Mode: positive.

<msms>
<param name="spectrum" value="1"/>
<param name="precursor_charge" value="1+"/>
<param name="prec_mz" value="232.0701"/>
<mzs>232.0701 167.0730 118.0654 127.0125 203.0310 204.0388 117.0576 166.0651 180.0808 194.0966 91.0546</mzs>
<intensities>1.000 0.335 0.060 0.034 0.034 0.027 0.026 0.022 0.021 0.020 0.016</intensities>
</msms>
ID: Ion formula C14H13ClN+; adduct and structure open. What was isolated is the M+2 isotope of that ion. Estimated probability 0.98. Elutes at 52 s. Energy setting: 57.

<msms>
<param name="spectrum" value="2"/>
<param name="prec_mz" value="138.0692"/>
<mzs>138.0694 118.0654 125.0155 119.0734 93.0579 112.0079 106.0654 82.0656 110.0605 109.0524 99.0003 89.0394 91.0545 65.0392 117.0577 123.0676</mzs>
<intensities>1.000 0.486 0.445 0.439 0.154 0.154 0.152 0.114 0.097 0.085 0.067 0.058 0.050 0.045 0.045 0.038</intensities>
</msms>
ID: By mass alone: 91.0545 C7H7+, 65.0392 C5H5+. Elutes at 49 s. Energy setting: 57.

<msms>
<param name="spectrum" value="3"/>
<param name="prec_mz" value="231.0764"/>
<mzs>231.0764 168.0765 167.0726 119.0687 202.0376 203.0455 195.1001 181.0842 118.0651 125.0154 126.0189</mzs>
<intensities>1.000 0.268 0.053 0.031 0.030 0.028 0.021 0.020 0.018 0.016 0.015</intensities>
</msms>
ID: Losses from the precursor: C2H4 to 203.0455. Ion formula C14H13ClN+; adduct and structure open. What was isolated is the M+1 isotope of that ion. Elutes at 53 s. Energy setting: 57.

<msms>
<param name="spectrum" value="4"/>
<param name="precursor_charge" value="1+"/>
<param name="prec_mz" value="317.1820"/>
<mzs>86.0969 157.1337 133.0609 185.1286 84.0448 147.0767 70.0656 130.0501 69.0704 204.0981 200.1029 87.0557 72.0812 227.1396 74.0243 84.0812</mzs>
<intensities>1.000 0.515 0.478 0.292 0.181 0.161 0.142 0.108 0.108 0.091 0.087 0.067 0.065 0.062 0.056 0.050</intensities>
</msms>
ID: Tentatively Ile-Ala-Asn, CCC(C)C(N)C(=O)NC(C)C(=O)NC(CC(N)=O)C(=O)O or a related isomer (C13H24N4O5, [M+H]+). Class: Polypeptides. Estimated probability 0.51. Elutes at 163 s. Energy setting: 57.
Possible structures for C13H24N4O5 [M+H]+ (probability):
Ile-Ala-Asn, CCC(C)C(N)C(=O)NC(C)C(=O)NC(CC(N)=O)C(=O)O: 0.41
other: 0.59

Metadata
Mass spectrometer: Thermo Q Exactive HF hybrid Orbitrap
Run type: medium control
Treatment: Dexchlorpheniraminemaleate
Dose: 20 µM
Medium: Brain Heart Infusion
Material: bacterial growth medium
Sample: sample source: bacterial growth media
Dataset: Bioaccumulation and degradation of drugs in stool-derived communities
